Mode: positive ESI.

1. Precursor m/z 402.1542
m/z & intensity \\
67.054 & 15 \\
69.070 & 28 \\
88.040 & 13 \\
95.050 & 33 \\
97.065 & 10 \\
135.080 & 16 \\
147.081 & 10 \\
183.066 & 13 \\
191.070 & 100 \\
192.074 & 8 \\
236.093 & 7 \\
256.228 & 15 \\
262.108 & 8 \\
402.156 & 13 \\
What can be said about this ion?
Ion formula probably C21H24NO7+. Estimated probability 0.65. Elutes at 431 s.
Peak formulas, by exact mass: 402.156 C21H24NO7+ (precursor); 262.108 C14H16NO4+; 236.093 C12H14NO4+; 191.070 C11H11O3+; 183.066 C9H11O4+; 147.081 C10H11O+; 135.080 C9H11O+; 97.065 C6H9O+; 95.050 C6H7O+; 88.040 C3H6NO2+; 69.070 C5H9+; 67.054 C5H7+

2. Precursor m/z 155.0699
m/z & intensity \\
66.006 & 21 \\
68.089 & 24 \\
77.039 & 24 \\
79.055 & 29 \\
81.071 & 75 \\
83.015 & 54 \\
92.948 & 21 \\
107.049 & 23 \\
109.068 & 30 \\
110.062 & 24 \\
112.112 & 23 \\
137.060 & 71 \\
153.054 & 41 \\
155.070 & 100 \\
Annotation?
Ion formula C8H11O3+; adduct and structure open. Elutes at 450 s.

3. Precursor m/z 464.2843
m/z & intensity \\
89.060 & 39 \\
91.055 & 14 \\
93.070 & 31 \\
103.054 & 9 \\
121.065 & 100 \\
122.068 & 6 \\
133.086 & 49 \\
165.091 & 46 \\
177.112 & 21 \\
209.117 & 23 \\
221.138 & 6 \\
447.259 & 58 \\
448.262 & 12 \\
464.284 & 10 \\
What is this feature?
[M+NH4]+ of C22H38O9; best candidate, uncertain: OCCOCCOCCOCCOCCOCCOCCOCCOc1ccccc1. Class: Phenol ethers. Estimated probability 0.66. Elutes at 447 s.
Peak formulas, by exact mass: 464.284 C22H42NO9+ (precursor); 447.259 C22H39O9+; 221.138 C10H21O5+; 209.117 C12H17O3+; 177.112 C8H17O4+; 165.091 C10H13O2+; 133.086 C6H13O3+; 121.065 C8H9O+; 103.054 C8H7+; 93.070 C7H9+; 91.055 C7H7+; 89.060 C4H9O2+
Chance of each structure for C22H38O9 [M+NH4]+: 0.66 OCCOCCOCCOCCOCCOCCOCCOCCOc1ccccc1; 0.34 other

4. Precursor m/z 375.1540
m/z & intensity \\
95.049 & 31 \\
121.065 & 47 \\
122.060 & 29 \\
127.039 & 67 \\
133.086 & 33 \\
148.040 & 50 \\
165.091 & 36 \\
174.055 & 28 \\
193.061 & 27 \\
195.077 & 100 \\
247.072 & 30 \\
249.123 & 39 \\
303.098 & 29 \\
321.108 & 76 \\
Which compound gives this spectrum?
Ion C19H23N2O6+, likely [M+H]+ of C19H22N2O6; structure open. Estimated probability 0.88. Elutes at 439 s.
Peak formulas, by exact mass: 321.108 C15H17N2O6+; 303.098 C15H15N2O5+; 249.123 C13H17N2O3+; 247.072 C12H11N2O4+; 195.077 C9H11N2O3+; 193.061 C9H9N2O3+; 174.055 C10H8NO2+; 165.091 C10H13O2+; 148.040 C8H6NO2+; 133.086 C6H13O3+; 127.039 C6H7O3+; 122.060 C7H8NO+; 121.065 C8H9O+; 95.049 C6H7O+

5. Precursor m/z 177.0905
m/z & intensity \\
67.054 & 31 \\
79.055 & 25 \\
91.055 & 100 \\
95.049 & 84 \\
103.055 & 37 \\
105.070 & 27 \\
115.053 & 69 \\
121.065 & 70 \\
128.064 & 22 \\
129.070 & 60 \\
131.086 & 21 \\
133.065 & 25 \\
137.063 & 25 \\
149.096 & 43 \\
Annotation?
Ion C11H13O2+, likely [M+H]+ of C11H12O2; structure open. Estimated probability 0.85. Elutes at 429 s.
Peak formulas, by exact mass: 149.096 C10H13O+; 133.065 C9H9O+; 131.086 C10H11+; 129.070 C10H9+; 121.065 C8H9O+; 115.053 C9H7+; 105.070 C8H9+; 103.055 C8H7+; 95.049 C6H7O+; 91.055 C7H7+; 79.055 C6H7+; 67.054 C5H7+
Chance of each structure for C11H12O2 [M+H]+: 0.12 3-(4-methoxyphenyl)-2-methylprop-2-enal, COc1ccc(C=C(C)C=O)cc1; 0.88 other

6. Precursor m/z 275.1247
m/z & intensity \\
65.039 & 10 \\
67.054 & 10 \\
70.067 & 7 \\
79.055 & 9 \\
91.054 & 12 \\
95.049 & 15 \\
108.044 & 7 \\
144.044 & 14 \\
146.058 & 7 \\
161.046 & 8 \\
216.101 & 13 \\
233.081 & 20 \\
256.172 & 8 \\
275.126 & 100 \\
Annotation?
Low-mass fragments fit 91.054 C7H7+, 67.054 C5H7+, 65.039 C5H5+. Possible markers: 91.054 (benzyl or tropylium). Elutes at 460 s.

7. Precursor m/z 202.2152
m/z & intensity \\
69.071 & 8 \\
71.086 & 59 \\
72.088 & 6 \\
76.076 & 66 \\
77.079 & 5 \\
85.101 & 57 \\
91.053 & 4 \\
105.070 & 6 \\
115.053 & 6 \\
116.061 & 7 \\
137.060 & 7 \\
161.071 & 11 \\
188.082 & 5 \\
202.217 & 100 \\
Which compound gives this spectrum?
Ion C12H28NO+, likely [M+H]+ of C12H27NO; structure open. This scan alone may not settle the call. Estimated probability 0.92. Elutes at 452 s.
Peak formulas, by exact mass: 202.217 C12H28NO+ (precursor); 85.101 C6H13+; 76.076 C3H10NO+; 71.086 C5H11+

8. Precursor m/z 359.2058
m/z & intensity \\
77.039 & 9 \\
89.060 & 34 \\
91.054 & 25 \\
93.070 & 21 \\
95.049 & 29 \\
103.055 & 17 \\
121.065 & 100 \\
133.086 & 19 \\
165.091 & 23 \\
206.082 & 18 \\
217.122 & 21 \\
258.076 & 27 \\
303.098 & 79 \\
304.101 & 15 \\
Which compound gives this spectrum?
[M+H]+ of C18H30O7; a weak lead is OCCOCCOCCOCCOCCOCCOc1ccccc1 or something close to it. Class: Phenol ethers. Estimated probability 0.51. Elutes at 431 s.
Peak formulas, by exact mass: 165.091 C10H13O2+; 133.086 C6H13O3+; 121.065 C8H9O+; 103.055 C8H7+; 95.049 C6H7O+; 93.070 C7H9+; 91.054 C7H7+; 89.060 C4H9O2+; 77.039 C6H5+
Chance of each structure for C18H30O7 [M+H]+: 0.42 OCCOCCOCCOCCOCCOCCOc1ccccc1; 0.58 other

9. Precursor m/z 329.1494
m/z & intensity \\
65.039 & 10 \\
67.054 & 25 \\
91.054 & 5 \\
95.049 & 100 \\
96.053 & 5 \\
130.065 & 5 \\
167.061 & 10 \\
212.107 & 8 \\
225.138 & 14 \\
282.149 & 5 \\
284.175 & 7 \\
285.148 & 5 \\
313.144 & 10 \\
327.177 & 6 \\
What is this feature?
Ion C18H21N2O4+, likely [M+H]+ of C18H20N2O4; structure open. This scan alone may not settle the call. Estimated probability 0.75. Elutes at 451 s.
Peak formulas, by exact mass: 225.138 C15H17N2+; 212.107 C14H14NO+; 167.061 C11H7N2+; 130.065 C9H8N+; 95.049 C6H7O+; 91.054 C7H7+; 67.054 C5H7+; 65.039 C5H5+

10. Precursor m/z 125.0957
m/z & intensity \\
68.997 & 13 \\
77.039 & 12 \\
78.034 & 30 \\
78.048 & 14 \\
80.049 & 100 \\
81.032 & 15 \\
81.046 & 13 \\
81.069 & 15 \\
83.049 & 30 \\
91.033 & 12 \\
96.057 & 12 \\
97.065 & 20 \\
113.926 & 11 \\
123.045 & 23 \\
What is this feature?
Ion C8H13O+, likely [M+H]+ of C8H12O; structure open. Some main peaks are unassigned, so the spectrum may be mixed. Elutes at 456 s.

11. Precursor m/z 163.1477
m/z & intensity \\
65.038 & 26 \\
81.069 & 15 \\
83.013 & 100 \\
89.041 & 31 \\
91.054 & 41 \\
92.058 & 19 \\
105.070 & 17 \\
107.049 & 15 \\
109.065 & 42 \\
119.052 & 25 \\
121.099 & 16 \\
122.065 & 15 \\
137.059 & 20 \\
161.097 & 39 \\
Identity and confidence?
Ion formula probably C12H19+. Some main peaks are unassigned, so the spectrum may be mixed. Elutes at 461 s.

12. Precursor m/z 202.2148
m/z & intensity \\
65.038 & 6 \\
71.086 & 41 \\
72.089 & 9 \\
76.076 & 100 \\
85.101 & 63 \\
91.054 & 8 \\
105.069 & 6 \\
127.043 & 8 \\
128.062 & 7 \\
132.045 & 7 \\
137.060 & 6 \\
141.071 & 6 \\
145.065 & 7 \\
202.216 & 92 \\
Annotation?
Ion C12H28NO+, likely [M+H]+ of C12H27NO; structure open. Estimated probability 0.83. Elutes at 449 s.
Peak formulas, by exact mass: 202.216 C12H28NO+ (precursor); 85.101 C6H13+; 76.076 C3H10NO+; 71.086 C5H11+

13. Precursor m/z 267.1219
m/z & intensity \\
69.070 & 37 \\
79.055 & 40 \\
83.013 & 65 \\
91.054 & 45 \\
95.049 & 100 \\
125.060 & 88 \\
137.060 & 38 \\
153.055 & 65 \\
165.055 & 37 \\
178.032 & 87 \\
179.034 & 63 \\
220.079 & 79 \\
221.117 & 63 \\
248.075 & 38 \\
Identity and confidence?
Ion C14H19O5+, likely [M+H]+ of C14H18O5; structure open. Estimated probability 0.85. Elutes at 445 s.
Peak formulas, by exact mass: 221.117 C13H17O3+; 179.034 C9H7O4+; 165.055 C9H9O3+; 153.055 C8H9O3+; 137.060 C8H9O2+; 125.060 C7H9O2+; 95.049 C6H7O+; 91.054 C7H7+; 83.013 C4H3O2+; 79.055 C6H7+; 69.070 C5H9+

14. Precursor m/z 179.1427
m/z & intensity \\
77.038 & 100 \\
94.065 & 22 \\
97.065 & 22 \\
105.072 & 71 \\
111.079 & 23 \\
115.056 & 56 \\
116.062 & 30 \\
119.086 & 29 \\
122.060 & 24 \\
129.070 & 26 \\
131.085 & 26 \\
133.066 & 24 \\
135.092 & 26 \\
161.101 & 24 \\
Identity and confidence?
Ion C12H19O+, likely [M+H]+ of C12H18O; structure open. Some main peaks are unassigned, so the spectrum may be mixed. Elutes at 446 s.

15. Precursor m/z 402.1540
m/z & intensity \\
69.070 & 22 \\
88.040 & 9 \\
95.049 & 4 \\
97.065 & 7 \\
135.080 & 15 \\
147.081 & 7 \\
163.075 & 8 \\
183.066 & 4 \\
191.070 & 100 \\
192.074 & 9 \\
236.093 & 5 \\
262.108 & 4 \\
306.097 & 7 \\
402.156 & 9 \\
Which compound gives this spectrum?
Ion formula probably C21H24NO7+. Estimated probability 0.65. Elutes at 433 s.
Peak formulas, by exact mass: 402.156 C21H24NO7+ (precursor); 306.097 C15H16NO6+; 191.070 C11H11O3+; 183.066 C9H11O4+; 163.075 C10H11O2+; 147.081 C10H11O+; 135.080 C9H11O+; 97.065 C6H9O+; 88.040 C3H6NO2+; 69.070 C5H9+

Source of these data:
Source: Penicillium chrysogenum
Instrument: impact II
Preparation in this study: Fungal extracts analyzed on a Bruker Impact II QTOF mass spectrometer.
This injection: material: fungal extract
Data set: Set of Amazonian fungal strains part 3
Repository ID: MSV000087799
